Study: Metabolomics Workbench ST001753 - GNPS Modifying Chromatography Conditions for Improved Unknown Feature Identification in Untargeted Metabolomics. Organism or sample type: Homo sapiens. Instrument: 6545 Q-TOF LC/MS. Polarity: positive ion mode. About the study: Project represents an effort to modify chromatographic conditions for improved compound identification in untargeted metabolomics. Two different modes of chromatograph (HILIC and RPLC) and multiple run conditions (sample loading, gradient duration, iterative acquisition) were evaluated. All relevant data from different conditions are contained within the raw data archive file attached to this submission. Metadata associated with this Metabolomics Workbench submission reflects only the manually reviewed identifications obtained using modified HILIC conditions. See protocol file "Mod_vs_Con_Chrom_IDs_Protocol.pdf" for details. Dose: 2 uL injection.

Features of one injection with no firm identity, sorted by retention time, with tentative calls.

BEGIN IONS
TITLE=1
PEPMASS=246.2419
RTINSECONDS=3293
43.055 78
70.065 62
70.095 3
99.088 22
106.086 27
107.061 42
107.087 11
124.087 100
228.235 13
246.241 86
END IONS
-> Ion formula probably C14H32NO2+. This scan alone may not settle the call.

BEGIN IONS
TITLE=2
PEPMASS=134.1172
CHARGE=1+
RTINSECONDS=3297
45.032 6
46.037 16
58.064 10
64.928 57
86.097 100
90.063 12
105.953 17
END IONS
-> Ion formula probably C6H16NO2+. The call may need more than this one scan. Much of the strong signal is not assigned to this ion.

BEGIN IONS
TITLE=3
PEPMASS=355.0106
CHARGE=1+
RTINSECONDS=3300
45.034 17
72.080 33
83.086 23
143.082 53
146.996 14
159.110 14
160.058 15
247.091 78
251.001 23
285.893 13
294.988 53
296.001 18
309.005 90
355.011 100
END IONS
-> Losses from the precursor: CH2O2 to 309.005, C2H4O2 to 294.988. By mass alone: 83.086 C6H11+, 72.080 C4H10N+, 45.034 C2H5O+.

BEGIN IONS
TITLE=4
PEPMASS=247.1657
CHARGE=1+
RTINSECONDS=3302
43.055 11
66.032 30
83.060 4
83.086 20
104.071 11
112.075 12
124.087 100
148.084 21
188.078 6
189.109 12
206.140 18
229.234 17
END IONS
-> Ion formula probably C12H19N6+. This ion alone may not settle the call.
Assigned peaks: 43.055 C3H7+ | 83.086 C6H11+ | 124.087 C6H10N3+ | 206.140 C10H16N5+

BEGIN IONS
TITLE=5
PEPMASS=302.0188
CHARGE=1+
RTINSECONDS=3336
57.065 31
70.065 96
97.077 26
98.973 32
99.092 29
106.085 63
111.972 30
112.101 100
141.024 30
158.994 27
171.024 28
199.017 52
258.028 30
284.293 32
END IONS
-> Losses from the precursor: CO2 to 258.028. By mass alone: 99.092 C5H11N2+, 97.077 C5H9N2+, 70.065 C4H8N+.

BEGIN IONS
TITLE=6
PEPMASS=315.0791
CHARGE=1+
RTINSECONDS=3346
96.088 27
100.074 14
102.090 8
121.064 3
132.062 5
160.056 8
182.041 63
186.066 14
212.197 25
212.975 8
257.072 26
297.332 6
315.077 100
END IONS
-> Ion formula probably C10H16N2NaO8+.

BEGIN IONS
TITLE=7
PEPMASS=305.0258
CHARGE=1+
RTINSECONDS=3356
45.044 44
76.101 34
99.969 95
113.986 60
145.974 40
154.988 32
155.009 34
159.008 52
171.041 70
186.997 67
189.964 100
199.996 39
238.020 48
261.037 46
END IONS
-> Losses from the precursor: CO2 to 261.037.

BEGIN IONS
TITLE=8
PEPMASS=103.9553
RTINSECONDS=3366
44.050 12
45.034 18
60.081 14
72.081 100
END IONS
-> Unassigned.
